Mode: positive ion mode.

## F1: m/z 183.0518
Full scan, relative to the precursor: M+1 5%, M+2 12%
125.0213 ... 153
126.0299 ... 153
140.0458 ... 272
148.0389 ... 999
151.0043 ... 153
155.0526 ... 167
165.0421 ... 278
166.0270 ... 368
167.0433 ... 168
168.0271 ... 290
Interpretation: Ion formula probably C6H7N4O3+. Confidence 0.73. It comes off at 1.4 min. Energy setting: 15.
Ranked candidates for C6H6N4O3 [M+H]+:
  0.20 9-Methyluric acid, Cn1c(=O)[nH]c2c(=O)[nH]c(=O)[nH]c21
  0.09 7-Methyluric acid, Cn1c(=O)[nH]c2[nH]c(=O)[nH]c(=O)c21
  0.71 not listed
Peaks:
  126.0299 C4H4N3O2+
  140.0458 C5H6N3O2+
  165.0421 C6H5N4O2+

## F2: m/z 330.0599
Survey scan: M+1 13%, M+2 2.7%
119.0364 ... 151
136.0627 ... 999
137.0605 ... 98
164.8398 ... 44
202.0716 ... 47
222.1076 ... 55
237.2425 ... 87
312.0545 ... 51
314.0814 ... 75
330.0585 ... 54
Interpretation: Ion formula probably C10H13N5O6P+. Confidence 0.87. It comes off at 1.4 min. Energy setting: 15.

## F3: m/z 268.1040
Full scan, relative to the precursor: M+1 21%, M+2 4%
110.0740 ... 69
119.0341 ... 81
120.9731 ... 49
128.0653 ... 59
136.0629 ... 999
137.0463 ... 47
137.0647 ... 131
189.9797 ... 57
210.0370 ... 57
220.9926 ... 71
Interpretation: Ion C10H14N5O4+, likely [M+H]+ of C10H13N5O4; structure open. Confidence 0.80. It comes off at 1.4 min. Energy setting: 15.
Ranked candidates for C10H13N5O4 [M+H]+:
  0.11 Adenosine, Nc1ncnc2c1ncn2C1OC(CO)C(O)C1O
  0.03 2-(hydroxymethyl)-5-(2-imino-1H-purin-9-yl)oxolane-3,4-diol, N=c1nc2c(c[nH]1)ncn2C1OC(CO)C(O)C1O
  0.86 not listed
Peaks:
  137.0463 C5H5N4O+

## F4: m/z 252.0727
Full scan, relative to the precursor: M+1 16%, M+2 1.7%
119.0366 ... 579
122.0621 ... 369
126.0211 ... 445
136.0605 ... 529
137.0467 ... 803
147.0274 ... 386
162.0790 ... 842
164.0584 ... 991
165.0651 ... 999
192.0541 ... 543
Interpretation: Not annotated. It comes off at 1.3 min. Energy setting: 15.

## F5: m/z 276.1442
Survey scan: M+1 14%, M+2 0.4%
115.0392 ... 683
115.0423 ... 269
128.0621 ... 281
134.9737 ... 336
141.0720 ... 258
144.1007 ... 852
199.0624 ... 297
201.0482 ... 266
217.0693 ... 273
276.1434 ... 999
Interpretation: Mass differences fit C5H8O4 to 144.1007. By mass alone: 115.0392 C5H7O3+. It comes off at 1.5 min. Energy setting: 15.

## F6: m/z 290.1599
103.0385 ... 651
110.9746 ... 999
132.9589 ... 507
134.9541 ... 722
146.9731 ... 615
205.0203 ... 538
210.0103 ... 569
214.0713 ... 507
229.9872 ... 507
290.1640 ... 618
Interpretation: By mass alone: 103.0385 C4H7O3+. It comes off at 1.3 min. Energy setting: 15.

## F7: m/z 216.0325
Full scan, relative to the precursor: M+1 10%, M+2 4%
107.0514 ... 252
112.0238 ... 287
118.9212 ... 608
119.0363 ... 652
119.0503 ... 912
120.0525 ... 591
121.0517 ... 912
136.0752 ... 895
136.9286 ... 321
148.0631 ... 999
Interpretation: Ion formula probably C8H10NO4S+. May be an in-source fragment. Much of the strong signal is not assigned to this ion. It comes off at 1.2 min. Energy setting: 15.

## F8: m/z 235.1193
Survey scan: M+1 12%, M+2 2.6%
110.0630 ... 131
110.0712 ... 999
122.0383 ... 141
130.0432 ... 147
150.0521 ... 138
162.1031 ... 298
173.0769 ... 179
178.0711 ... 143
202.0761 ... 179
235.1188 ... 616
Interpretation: Tentatively Cyclo(his-pro), O=C1C(Cc2cnc[nH]2)N=C(O)C2CCCN12 (C11H14N4O2, [M+H]+). It comes off at 1.1 min. Energy setting: 15.

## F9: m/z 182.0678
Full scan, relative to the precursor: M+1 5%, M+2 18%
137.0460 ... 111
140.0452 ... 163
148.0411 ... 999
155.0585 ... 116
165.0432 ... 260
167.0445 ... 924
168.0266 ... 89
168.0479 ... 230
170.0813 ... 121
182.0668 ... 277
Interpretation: Ion formula probably C6H8N5O2+. A better scan would help confirm this. It comes off at 1.5 min. Energy setting: 15.

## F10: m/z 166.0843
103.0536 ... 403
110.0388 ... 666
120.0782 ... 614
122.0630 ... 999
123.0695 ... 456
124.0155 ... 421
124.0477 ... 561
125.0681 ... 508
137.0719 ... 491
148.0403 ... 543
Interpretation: Ion formula probably C7H13NNaO2+. Another ion of the same compound would help confirm this. Much of the strong signal is not assigned to this ion. The spectrum may be mixed. It comes off at 1.4 min. Energy setting: 15.

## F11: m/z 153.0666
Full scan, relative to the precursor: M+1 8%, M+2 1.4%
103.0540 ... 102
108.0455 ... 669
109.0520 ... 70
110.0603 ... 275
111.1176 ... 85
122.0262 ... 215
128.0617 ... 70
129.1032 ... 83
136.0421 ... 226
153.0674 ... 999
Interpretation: Ion formula probably C7H9N2O2+. Confidence 0.87. It comes off at 1.5 min. Energy setting: 15.
Peaks:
  108.0455 C6H6NO+
  110.0603 C6H8NO+
  153.0674 C7H9N2O2+ precursor

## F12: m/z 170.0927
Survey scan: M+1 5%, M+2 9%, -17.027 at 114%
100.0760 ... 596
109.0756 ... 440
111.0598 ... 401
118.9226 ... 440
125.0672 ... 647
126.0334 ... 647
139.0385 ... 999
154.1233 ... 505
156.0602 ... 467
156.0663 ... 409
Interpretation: Ion formula probably C7H12N3O2+. Much of the strong signal is not assigned to this ion. It comes off at 1.2 min. Energy setting: 15.

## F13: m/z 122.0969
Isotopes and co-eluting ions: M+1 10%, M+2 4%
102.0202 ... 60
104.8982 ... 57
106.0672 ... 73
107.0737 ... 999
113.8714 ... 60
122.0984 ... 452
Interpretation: Tentatively N,N-Dimethylaniline, CN(C)c1ccccc1 (C8H11N, [M+H]+). Confidence 0.60. It comes off at 1.2 min. Energy setting: 15.
Ranked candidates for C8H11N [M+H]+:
  0.60 N,N-Dimethylaniline, CN(C)c1ccccc1
  0.05 2,4,6-Trimethylpyridine, Cc1cc(C)nc(C)c1
  0.03 4-methylidenehepta-1,5-dien-3-imine, C=CC(=N)C(=C)C=CC
  0.32 not listed

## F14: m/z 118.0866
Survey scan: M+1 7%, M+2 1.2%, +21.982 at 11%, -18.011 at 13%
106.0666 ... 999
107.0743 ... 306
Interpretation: Ion formula probably C5H12NO2+. A better scan would help confirm this. Much of the strong signal is not assigned to this ion. It comes off at 1.2 min. Energy setting: 15.

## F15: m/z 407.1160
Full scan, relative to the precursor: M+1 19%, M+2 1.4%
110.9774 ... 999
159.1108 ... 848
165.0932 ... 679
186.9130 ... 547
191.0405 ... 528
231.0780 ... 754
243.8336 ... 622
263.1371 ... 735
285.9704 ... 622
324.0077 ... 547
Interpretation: Ion formula probably C14H24NaO12+. A better scan would help confirm this. Much of the strong signal is not assigned to this ion. It comes off at 1.5 min. Energy setting: 15.

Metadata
Acquired on: Waters SYNAPT G2-S
